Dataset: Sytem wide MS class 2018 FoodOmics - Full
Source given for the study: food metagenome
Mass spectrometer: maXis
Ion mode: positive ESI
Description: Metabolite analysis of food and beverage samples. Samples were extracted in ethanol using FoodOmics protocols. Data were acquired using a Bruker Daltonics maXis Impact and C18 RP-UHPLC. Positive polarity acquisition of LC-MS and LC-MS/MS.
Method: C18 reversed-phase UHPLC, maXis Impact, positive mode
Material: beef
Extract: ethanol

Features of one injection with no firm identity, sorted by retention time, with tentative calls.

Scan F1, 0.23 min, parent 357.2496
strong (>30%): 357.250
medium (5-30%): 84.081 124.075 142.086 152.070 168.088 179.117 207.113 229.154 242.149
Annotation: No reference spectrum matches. Ranked ion formulas (unconfirmed): C17H33N4O4+, score 0.11. Low-mass fragments fit 84.081 C5H10N+. Often a marker: 84.081 (lysine or pipecolate immonium); isomers are possible.

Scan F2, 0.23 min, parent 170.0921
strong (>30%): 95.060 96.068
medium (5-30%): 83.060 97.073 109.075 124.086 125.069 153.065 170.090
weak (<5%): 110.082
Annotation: Likely 3-methylhistidine, Cn1cncc1CC(N)C(=O)O (C7H11N3O2, [M+H]+). Likely class: Carboxylic acids and derivatives. (p = 0.75).
Possible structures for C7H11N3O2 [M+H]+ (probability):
- 3-methylhistidine, Cn1cncc1CC(N)C(=O)O: 0.75
- 1-Methyl-L-histidine, Cn1cnc(CC(N)C(=O)O)c1: 0.05
- something else: 0.20
Peak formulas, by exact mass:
- 170.090: C7H12N3O2+ (precursor)
- 153.065: C7H9N2O2+ (NH3 lost)
- 125.069: C6H9N2O+ (CH3NO lost)
- 124.086: C6H10N3+ (CH2O2 lost)
- 109.075: C6H9N2+ (CH3NO2 lost)
- 95.060: C5H7N2+ (*Cc1cncn1C)
- 83.060: C4H7N2+ (*c1cncn1C)

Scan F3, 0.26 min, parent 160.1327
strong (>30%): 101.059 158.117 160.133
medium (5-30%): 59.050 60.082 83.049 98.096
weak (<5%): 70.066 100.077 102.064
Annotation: Ion formula C8H18NO2+; adduct and structure open.

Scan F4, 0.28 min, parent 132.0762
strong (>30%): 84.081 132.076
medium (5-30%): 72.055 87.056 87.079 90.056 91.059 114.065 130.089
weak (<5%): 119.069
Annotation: Best ion formula, uncertain: C4H10N3O2+. Much of the strong signal is not assigned to this ion.

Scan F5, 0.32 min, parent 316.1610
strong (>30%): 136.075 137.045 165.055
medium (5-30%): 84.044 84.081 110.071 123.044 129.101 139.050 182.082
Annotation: [M+H]+ of C12H21N5O5; a weak lead is N2-Acetyl-glutaminyl-glutamamide, CC(=O)NC(CCC(N)=O)C(=O)NC(CCC(N)=O)C(N)=O or something close to it. This scan alone may not settle the call. (p = 0.63).
Possible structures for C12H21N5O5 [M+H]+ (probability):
- N2-Acetyl-glutaminyl-glutamamide, CC(=O)NC(CCC(N)=O)C(=O)NC(CCC(N)=O)C(N)=O: 0.63
- something else: 0.37
Peak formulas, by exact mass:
- 165.055: C9H9O3+
- 136.075: C8H10NO+
- 123.044: C7H7O2+
- 110.071: C5H8N3+
- 84.081: C5H10N+
- 84.044: C4H6NO+

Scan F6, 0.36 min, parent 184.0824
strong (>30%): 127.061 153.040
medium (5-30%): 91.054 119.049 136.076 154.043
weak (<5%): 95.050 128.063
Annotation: Best ion formula, uncertain: C6H10N5O2+. (p = 0.68).
Peak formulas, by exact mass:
- 153.040: C5H5N4O2+ (CH5N lost)
- 127.061: C4H7N4O+ (C2H3NO lost)

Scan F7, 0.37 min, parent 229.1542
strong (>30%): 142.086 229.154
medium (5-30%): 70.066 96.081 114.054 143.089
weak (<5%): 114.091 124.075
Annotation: Tentatively Tmap, CC(C(=O)N1CCCC1C(=O)[O-])[N+](C)(C)C (C11H21N2O3, [M]+). (p = 0.69).
Possible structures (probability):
- Tmap, CC(C(=O)N1CCCC1C(=O)[O-])[N+](C)(C)C as [M]+: 0.69
- C[N+](C)(C)CCC(=O)N1CCCC1C(=O)O as [M]+ (in silico): 0.03
- something else: 0.28
Peak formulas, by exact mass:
- 229.154: C11H21N2O3+ (precursor)
- 142.086: C7H12NO2+ (C4H9NO lost)
- 124.075: C7H10NO+
- 114.091: C6H12NO+
- 114.054: C5H8NO2+
- 96.081: C6H10N+
- 70.066: C4H8N+

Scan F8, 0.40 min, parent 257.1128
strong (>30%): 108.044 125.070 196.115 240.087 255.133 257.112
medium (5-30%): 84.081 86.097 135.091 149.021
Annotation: Ion C11H17N2O5+, likely [M+H]+ of C11H16N2O5; structure open. (p = 0.74).
Possible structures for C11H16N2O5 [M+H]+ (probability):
- 1-(beta-Ribofuranosyl)-1,4-dihydronicotinamide, NC(=O)C1=CN(C2OC(CO)C(O)C2O)C=CC1: 0.39
- NC(=O)C1=CN(C2OC(CO)C(O)C2O)CC=C1: 0.08
- Cc1cn(C2OC(CO)C(O)C2O)c(=O)nc1C: 0.04
- something else: 0.49
Peak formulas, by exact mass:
- 257.112: C11H17N2O5+ (precursor)
- 240.087: C11H14NO5+ (NH3 lost)
- 135.091: C8H11N2+
- 125.070: C6H9N2O+
- 108.044: C6H6NO+
- 86.097: C5H12N+
- 84.081: C5H10N+

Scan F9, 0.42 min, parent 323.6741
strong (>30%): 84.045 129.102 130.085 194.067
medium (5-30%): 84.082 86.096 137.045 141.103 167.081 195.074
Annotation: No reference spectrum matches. Formula: undetermined. Low-mass fragments fit 86.096 C5H12N+, 84.045 C4H6NO+. Often a marker: 86.096 (leucine or isoleucine immonium), 84.045 (glutamate or glutamine fragment); isomers are possible.

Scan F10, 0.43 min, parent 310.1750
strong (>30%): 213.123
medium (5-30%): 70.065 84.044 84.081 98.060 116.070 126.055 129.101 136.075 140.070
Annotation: [M+H]+ of C15H23N3O4; a weak lead is Pro-Pro-Pro, O=C(O)C1CCCN1C(=O)C1CCCN1C(=O)C1CCCN1 or something close to it. (p = 0.64).
Possible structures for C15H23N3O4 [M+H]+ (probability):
- Pro-Pro-Pro, O=C(O)C1CCCN1C(=O)C1CCCN1C(=O)C1CCCN1: 0.64
- something else: 0.36
Peak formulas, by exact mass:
- 213.123: C10H17N2O3+ (C5H7NO lost)
- 140.070: C7H10NO2+
- 136.075: C8H10NO+
- 126.055: C6H8NO2+
- 116.070: C5H10NO2+
- 98.060: C5H8NO+
- 84.081: C5H10N+
- 84.044: C4H6NO+
- 70.065: C4H8N+

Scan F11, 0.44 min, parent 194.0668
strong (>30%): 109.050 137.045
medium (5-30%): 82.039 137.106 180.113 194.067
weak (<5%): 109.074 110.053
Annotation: Tentatively Toxoflavin, Cn1ncnc2c(=O)n(C)c(=O)nc1-2 (C7H7N5O2, [M+H]+). Likely class: Diazines. (p = 0.62).
Possible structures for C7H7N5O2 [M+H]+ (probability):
- Toxoflavin, Cn1ncnc2c(=O)n(C)c(=O)nc1-2: 0.62
- Fervenulin, Cn1c(=O)c2ncnnc2n(C)c1=O: 0.12
- something else: 0.26
Peak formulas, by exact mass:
- 194.067: C7H8N5O2+ (precursor)
- 137.045: C5H5N4O+ (C2H3NO lost)
- 109.050: C4H5N4+ (C3H3NO2 lost)
- 82.039: C3H4N3+

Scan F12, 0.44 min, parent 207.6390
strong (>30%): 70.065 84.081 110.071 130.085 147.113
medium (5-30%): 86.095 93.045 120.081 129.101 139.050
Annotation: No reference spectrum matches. Formula: undetermined.

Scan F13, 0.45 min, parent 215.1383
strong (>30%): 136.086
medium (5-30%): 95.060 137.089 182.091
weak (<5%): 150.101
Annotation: Ion formula C10H19N2O3+; adduct and structure open. This scan alone may not settle the call. Much of the strong signal is not assigned to this ion.

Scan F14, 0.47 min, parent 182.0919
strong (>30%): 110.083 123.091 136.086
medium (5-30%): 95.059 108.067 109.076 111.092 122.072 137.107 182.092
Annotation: Best ion formula, uncertain: C8H12N3O2+. This scan alone may not settle the call. (p = 0.74).
Peak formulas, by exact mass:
- 182.092: C8H12N3O2+ (precursor)
- 136.086: C7H10N3+ (CH2O2 lost)
- 123.091: C7H11N2+ (CHNO2 lost)
- 111.092: C6H11N2+ (C2HNO2 lost)
- 109.076: C6H9N2+ (C2H3NO2 lost)
- 108.067: C6H8N2+•
- 95.059: C5H7N2+ (C3H5NO2 lost)

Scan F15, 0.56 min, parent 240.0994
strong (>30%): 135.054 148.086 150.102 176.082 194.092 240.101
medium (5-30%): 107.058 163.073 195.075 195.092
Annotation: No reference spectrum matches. Formula: undetermined. Precursor loses CH2O2 + H2O to 176.082.

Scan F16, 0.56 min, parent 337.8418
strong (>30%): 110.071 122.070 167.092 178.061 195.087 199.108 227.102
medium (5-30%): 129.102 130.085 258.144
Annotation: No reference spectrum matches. Formula: undetermined.

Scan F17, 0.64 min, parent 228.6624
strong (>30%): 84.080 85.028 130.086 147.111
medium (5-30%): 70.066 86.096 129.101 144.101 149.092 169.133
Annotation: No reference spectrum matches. Formula: undetermined.

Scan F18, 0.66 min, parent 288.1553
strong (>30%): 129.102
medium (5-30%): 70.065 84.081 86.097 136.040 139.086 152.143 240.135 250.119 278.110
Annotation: Best ion formula, uncertain: C12H22N3O5+. (p = 0.69).
Peak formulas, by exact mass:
- 152.143: C10H18N+
- 139.086: C7H11N2O+
- 136.040: C7H6NO2+
- 86.097: C5H12N+
- 84.081: C5H10N+
- 70.065: C4H8N+

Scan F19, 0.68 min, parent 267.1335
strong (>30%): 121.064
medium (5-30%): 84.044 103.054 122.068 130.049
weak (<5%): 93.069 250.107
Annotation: Likely gamma-glutamyltyramine, NC(CCC(=O)NCCc1ccc(O)cc1)C(=O)O (C13H18N2O4, [M+H]+). Likely class: Carboxylic acids and derivatives. (p = 0.70).
Possible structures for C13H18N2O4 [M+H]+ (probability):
- gamma-glutamyltyramine, NC(CCC(=O)NCCc1ccc(O)cc1)C(=O)O: 0.70
- NC(=O)CCC(NCCc1ccc(O)cc1)C(=O)O: 0.03
- something else: 0.27
Peak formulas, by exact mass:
- 250.107: C13H16NO4+ (NH3 lost)
- 130.049: C5H8NO3+ (*C(=O)CCC(N)C(=O)O)
- 121.064: C8H9O+ (*CCc1ccc(O)cc1)
- 103.054: C8H7+
- 93.069: C7H9+
- 84.044: C4H6NO+

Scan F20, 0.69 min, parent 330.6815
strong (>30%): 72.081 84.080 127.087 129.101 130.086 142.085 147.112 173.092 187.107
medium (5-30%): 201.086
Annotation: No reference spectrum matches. Formula: undetermined. Low-mass fragments fit 127.087 C6H11N2O+, 84.080 C5H10N+, 72.081 C4H10N+. Often a marker: 84.080 (lysine or pipecolate immonium); isomers are possible.

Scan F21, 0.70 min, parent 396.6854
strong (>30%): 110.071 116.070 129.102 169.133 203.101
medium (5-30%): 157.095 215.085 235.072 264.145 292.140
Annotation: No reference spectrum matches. Formula: undetermined. Low-mass fragments fit 116.070 C5H10NO2+.

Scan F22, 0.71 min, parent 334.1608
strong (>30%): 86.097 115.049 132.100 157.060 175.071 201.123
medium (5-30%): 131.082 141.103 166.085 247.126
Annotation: Ion C13H24N3O7+, likely [M+H]+ of C13H23N3O7; structure open. (p = 1.00).
Possible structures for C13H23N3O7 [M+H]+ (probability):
- Ser-Asp-Leu, CC(C)CC(NC(=O)C(CC(=O)O)NC(=O)C(N)CO)C(=O)O: 0.08
- Ser-Asp-Ile, CCC(C)C(NC(=O)C(CC(=O)O)NC(=O)C(N)CO)C(=O)O: 0.04
- something else: 0.88
Peak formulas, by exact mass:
- 247.126: C10H19N2O5+ (C3H5NO2 lost)
- 201.123: C9H17N2O3+
- 175.071: C6H11N2O4+
- 166.085: C9H12NO2+
- 157.060: C6H9N2O3+
- 132.100: C6H14NO2+
- 131.082: C5H11N2O2+
- 115.049: C4H7N2O2+
- 86.097: C5H12N+

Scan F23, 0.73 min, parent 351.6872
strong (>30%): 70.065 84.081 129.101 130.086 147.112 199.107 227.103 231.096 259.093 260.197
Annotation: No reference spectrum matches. Formula: undetermined. Low-mass fragments fit 84.081 C5H10N+, 70.065 C4H8N+. Often a marker: 84.081 (lysine or pipecolate immonium), 70.065 (proline immonium); isomers are possible.

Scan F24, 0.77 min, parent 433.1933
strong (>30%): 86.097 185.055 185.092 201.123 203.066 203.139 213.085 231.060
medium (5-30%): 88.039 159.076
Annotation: Ion C17H29N4O9+, likely [M+H]+ of C17H28N4O9; structure open. Likely class: Polypeptides. (p = 0.89).
Possible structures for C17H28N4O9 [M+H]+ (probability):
- CC(C)CC(NC(=O)C(CC(=O)O)NC(=O)C(N)CC(=O)O)C(=O)NC(C)C(=O)O (in silico): 0.15
- CCC(C)C(NC(=O)C(CC(=O)O)NC(=O)C(N)CC(=O)O)C(=O)NC(C)C(=O)O (in silico): 0.03
- something else: 0.82
Peak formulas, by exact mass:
- 231.060: C8H11N2O6+
- 213.085: C9H13N2O4+
- 203.139: C9H19N2O3+
- 203.066: C7H11N2O5+
- 201.123: C9H17N2O3+
- 185.092: C8H13N2O3+
- 185.055: C7H9N2O4+
- 159.076: C6H11N2O3+
- 88.039: C3H6NO2+
- 86.097: C5H12N+

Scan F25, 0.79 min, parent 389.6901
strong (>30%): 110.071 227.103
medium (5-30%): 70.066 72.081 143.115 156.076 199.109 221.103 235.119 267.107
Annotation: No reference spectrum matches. Formula: undetermined. Low-mass fragments fit 72.081 C4H10N+.

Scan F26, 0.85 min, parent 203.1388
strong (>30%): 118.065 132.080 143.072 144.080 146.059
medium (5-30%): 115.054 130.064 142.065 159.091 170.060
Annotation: [M+H]+ of C9H18N2O3; a weak lead is Ala-Leu, CC(C)CC(NC(=O)C(C)N)C(=O)O or something close to it. Much of the strong signal is not assigned to this ion.

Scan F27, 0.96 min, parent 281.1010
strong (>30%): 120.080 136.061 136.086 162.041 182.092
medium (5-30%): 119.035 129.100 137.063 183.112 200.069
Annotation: Best ion formula, uncertain: C10H13N6O4+. This scan alone may not settle the call. (p = 0.65).
Possible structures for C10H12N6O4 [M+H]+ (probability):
- 3-hydroxy-2-(7H-purin-6-ylcarbamoylamino)butanoic acid, CC(O)C(NC(=O)Nc1ncnc2nc[nH]c12)C(=O)O: 0.40
- something else: 0.60
Peak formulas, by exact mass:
- 182.092: C8H12N3O2+ (C2HN3O2 lost)
- 162.041: C6H4N5O+
- 136.086: C7H10N3+
- 136.061: C5H6N5+
- 119.035: C5H3N4+

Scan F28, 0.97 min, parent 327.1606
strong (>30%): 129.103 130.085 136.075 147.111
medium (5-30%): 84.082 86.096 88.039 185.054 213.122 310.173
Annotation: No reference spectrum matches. Formula: undetermined. Low-mass fragments fit 147.111 C6H15N2O2+, 88.039 C3H6NO2+, 86.096 C5H12N+, 84.082 C5H10N+. Often a marker: 86.096 (leucine or isoleucine immonium), 84.082 (lysine or pipecolate immonium); isomers are possible.

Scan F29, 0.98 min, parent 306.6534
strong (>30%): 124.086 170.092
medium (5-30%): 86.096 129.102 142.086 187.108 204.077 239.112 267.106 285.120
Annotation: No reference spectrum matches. Formula: undetermined. Low-mass fragments fit 86.096 C5H12N+. Often a marker: 86.096 (leucine or isoleucine immonium); isomers are possible.

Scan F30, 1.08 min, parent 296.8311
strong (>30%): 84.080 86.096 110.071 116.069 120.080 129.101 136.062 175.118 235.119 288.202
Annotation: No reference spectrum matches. Formula: undetermined. Low-mass fragments fit 86.096 C5H12N+, 84.080 C5H10N+. Often a marker: 86.096 (leucine or isoleucine immonium), 84.080 (lysine or pipecolate immonium); isomers are possible.

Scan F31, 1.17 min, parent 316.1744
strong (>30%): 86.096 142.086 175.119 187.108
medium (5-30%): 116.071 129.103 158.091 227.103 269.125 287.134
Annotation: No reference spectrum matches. Formula: undetermined. Low-mass fragments fit 116.071 C5H10NO2+, 86.096 C5H12N+. Often a marker: 86.096 (leucine or isoleucine immonium); isomers are possible.

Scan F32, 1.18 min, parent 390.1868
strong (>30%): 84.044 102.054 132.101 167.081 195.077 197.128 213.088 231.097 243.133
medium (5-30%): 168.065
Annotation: [M+H]+ of C16H27N3O8; a weak lead is Glu-Glu-Ile, CCC(C)C(NC(=O)C(CCC(=O)O)NC(=O)C(N)CCC(=O)O)C(=O)O or something close to it. (p = 0.52).
Possible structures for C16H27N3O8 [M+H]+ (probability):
- Glu-Glu-Leu, CC(C)CC(NC(=O)C(CCC(=O)O)NC(=O)C(N)CCC(=O)O)C(=O)O: 0.30
- Glu-Glu-Ile, CCC(C)C(NC(=O)C(CCC(=O)O)NC(=O)C(N)CCC(=O)O)C(=O)O: 0.08
- something else: 0.62
Peak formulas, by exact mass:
- 243.133: C11H19N2O4+
- 231.097: C9H15N2O5+
- 213.088: C9H13N2O4+
- 197.128: C10H17N2O2+
- 195.077: C9H11N2O3+
- 168.065: C8H10NO3+
- 167.081: C8H11N2O2+
- 132.101: C6H14NO2+
- 102.054: C4H8NO2+
- 84.044: C4H6NO+

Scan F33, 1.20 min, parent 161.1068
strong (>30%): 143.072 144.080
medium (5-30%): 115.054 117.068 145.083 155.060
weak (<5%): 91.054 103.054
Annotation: Likely Tryptamine, NCCc1c[nH]c2ccccc12 (C10H12N2, [M+H]+). Likely class: Indoles and derivatives. (p = 0.83).
Possible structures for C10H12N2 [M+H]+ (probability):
- Tryptamine, NCCc1c[nH]c2ccccc12: 0.83
- something else: 0.17
Peak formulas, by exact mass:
- 144.080: C10H10N+ (NH3 lost)
- 143.072: C10H9N+•
- 117.068: C9H9+ (CH4N2 lost)
- 115.054: C9H7+ (CH6N2 lost)
- 103.054: C8H7+ (C2H6N2 lost)
- 91.054: C7H7+ (C3H6N2 lost)

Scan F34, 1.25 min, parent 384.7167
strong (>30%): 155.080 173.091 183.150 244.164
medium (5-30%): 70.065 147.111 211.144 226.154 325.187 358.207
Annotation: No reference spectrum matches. Formula: undetermined. Low-mass fragments fit 147.111 C6H15N2O2+, 70.065 C4H8N+. Often a marker: 70.065 (proline immonium); isomers are possible.
